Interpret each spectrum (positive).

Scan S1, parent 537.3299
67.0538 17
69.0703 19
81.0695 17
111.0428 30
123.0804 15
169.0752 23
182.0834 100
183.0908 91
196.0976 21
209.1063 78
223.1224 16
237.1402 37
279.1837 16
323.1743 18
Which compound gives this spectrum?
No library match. Formula: undetermined. By mass alone: 123.0804 C8H11O+, 81.0695 C6H9+, 67.0538 C5H7+. Elutes at 494 s.

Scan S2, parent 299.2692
55.0537 15 C4H7+
56.0486 24 C3H6N+
56.9650 33
57.0693 100 C4H9+
58.0652 41 C3H8N+
58.0728 23
70.0651 40 C4H8N+
71.0607 22 C3H7N2+
74.0598 100 C3H8NO+
86.0597 32 C4H8NO+
91.0531 23 C7H7+
95.0851 16 C7H11+
97.9680 18
99.0906 51 C5H11N2+
Which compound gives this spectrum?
Ion formula probably C17H35N2O2+. This spectrum alone may not be enough to confirm it. Elutes at 507 s.
Candidates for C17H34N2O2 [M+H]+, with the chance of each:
  17% N-carbamoylhexadecanamide, CCCCCCCCCCCCCCCC(=O)NC(N)=O
  83% not listed

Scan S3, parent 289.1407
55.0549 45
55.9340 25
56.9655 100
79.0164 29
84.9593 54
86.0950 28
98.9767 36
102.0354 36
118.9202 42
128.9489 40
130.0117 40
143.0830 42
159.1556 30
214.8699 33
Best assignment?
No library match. Formula: undetermined. Mass differences fit C6H10O4 to 143.0830. Elutes at 528 s.

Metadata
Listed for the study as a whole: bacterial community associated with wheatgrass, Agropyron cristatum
Acquired on: Agilent iFunnel 6550 Q-ToF LC/MS System
Study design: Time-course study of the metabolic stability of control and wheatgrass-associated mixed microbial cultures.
Preparation in this study: Agilent Eclipse C18 column (1.8 um, 2.1x50 mm), water/acetonitrile gradient with 0.1% formic acid, 2-98% in 18 min, 0.4 mL/min; Agilent 6550 Q-ToF, positive mode MS/MS.
Material: mixed microbial culture
Project: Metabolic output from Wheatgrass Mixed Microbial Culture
Keywords: stability, MMC
